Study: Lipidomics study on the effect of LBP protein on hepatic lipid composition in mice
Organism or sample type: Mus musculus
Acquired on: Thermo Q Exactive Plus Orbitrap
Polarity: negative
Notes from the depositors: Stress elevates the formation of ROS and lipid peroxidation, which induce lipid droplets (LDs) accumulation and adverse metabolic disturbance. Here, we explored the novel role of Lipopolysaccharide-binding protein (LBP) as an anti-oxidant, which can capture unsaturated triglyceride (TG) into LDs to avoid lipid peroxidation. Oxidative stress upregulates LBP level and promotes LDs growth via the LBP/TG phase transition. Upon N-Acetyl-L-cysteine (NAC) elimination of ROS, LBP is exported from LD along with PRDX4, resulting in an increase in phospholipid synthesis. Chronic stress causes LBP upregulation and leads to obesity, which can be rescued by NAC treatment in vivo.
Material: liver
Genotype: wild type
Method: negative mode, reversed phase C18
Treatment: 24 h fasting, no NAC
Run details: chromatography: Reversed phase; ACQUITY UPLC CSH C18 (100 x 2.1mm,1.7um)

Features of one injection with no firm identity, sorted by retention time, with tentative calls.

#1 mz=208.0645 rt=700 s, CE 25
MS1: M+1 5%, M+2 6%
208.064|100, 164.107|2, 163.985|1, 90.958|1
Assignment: Tentative composition C7H14NO4S-. This scan alone may not settle the call.

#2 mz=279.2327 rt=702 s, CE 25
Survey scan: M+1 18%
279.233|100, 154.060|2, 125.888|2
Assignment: Ion formula C18H31O2-; adduct and structure open. May be an in-source fragment.

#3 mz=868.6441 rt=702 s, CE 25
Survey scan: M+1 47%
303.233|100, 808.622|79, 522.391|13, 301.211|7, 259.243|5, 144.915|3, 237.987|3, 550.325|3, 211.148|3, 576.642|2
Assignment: Likely the lipid PC O-40:4 (C48H90NO7P, [M+HCOO]-). Estimated probability 0.71.
Peaks: 259.243 C19H31-; 303.233 C20H31O2-; 522.391 C31H54O6-•; 808.622 C47H87NO7P- (C2H4O2 lost)

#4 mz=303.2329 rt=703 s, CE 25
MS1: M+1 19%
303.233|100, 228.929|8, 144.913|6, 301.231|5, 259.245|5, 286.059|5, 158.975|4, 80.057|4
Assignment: Tentative composition C20H31O2-. This scan alone may not settle the call.

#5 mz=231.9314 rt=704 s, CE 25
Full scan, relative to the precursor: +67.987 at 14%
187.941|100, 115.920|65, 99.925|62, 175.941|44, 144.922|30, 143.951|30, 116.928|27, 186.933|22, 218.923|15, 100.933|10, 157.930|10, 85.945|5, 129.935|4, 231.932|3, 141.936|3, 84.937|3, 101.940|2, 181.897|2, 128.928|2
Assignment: Reads as inorganic or metal-containing ion. Estimated probability 0.80.

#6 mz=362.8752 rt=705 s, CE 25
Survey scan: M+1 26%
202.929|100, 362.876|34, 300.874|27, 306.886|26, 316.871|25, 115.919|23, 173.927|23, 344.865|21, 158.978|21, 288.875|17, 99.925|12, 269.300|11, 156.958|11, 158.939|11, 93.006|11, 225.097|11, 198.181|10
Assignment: Reads as inorganic or metal-containing ion. Estimated probability 0.80.

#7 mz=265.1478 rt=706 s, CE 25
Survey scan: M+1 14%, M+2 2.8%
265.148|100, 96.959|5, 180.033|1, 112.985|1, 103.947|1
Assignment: Tentative composition C12H25O4S-.

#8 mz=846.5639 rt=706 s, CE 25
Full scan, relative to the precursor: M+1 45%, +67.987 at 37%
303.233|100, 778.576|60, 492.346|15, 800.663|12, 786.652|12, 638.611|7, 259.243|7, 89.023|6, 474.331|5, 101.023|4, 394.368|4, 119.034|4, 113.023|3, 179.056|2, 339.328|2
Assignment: Tentative composition C46H82NNaO9P-. This ion alone may not settle the call. Estimated probability 0.53.
Peaks: 101.023 C4H5O3-; 259.243 C19H31-; 303.233 C20H31O2-; 778.576 C45H81NO7P- (CHNaO2 lost)

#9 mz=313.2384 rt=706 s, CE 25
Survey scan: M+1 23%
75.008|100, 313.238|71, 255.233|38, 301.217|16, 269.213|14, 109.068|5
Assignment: C18H33O4-; most likely C18H34O4 as [M-H]-. No structure assigned.

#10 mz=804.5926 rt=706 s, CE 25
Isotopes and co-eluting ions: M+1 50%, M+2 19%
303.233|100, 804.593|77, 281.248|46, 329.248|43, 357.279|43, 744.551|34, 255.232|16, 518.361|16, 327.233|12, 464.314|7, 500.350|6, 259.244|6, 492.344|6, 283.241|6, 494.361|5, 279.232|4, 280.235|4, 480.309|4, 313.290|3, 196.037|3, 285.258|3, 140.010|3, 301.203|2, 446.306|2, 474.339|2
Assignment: C47H83NO7P-; most likely C47H84NO7P as [M-H]-. No structure assigned. Estimated probability 0.74.
Peaks: 255.232 C16H31O2-; 279.232 C18H31O2-; 281.248 C18H33O2-; 303.233 C20H31O2-; 327.233 C22H31O2-; 329.248 C22H33O2-; 357.279 C24H37O2-; 464.314 C23H47NO6P-; 494.361 C25H53NO6P-; 500.350 C27H51NO5P-; 518.361 C27H53NO6P-; 804.593 precursor

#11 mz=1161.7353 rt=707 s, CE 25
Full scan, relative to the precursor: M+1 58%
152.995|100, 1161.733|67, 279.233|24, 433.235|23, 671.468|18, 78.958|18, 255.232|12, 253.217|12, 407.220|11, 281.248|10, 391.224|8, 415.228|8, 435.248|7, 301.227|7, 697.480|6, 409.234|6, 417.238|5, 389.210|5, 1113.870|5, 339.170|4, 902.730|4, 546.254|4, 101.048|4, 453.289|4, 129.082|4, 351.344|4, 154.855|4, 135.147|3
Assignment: Tentative composition C61H111O16P2-. Estimated probability 0.59.
Peaks: 78.958 O3P-; 152.995 C3H6O5P-; 253.217 C16H29O2-; 255.232 C16H31O2-; 279.233 C18H31O2-; 281.248 C18H33O2-; 389.210 C19H34O6P-; 391.224 C19H36O6P-; 407.220 C19H36O7P-; 415.228 C28H31O3-; 433.235 C21H38O7P-; 697.480 C39H70O8P-; 1161.733 precursor

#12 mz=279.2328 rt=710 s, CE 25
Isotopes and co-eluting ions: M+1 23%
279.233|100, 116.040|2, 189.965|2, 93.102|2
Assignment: Tentative composition C18H31O2-. This scan alone may not settle the call.

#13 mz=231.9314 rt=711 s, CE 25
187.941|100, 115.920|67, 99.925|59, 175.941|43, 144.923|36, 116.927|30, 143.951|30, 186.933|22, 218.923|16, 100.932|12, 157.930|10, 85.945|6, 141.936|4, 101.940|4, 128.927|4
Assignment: Reads as inorganic or metal-containing ion. Estimated probability 0.80.

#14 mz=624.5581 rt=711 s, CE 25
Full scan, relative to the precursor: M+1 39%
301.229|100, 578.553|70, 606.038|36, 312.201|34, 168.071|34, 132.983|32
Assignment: Tentative composition C38H74NO5-. Some main peaks are unassigned, so the spectrum may be mixed.

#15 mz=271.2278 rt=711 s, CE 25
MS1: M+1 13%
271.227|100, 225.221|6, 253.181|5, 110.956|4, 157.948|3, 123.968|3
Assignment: Ion formula C16H31O3-; adduct and structure open.

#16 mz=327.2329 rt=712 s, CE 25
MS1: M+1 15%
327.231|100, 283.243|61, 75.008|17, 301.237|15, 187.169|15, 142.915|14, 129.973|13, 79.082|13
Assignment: Losses from the precursor: CO2 to 283.243. Tentative formulas, best first: C22H31O2- (25% of fragment height).

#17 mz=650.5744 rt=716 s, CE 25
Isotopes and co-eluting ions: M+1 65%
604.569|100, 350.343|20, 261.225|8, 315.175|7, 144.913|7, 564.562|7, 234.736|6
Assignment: Ion formula C40H76NO5-; adduct and structure open.

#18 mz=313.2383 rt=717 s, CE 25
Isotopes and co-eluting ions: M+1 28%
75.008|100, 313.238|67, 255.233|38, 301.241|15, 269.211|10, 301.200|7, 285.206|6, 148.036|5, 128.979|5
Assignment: C18H33O4-; most likely C18H34O4 as [M-H]-. No structure assigned.

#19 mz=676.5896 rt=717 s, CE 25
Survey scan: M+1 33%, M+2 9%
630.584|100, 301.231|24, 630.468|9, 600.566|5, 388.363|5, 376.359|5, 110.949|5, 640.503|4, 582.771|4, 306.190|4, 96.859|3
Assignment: Ion formula C42H78NO5-; adduct and structure open. This scan alone may not settle the call. Estimated probability 0.96.
Peaks: 376.359 C25H46NO-; 630.584 C41H76NO3- (CH2O2 lost)
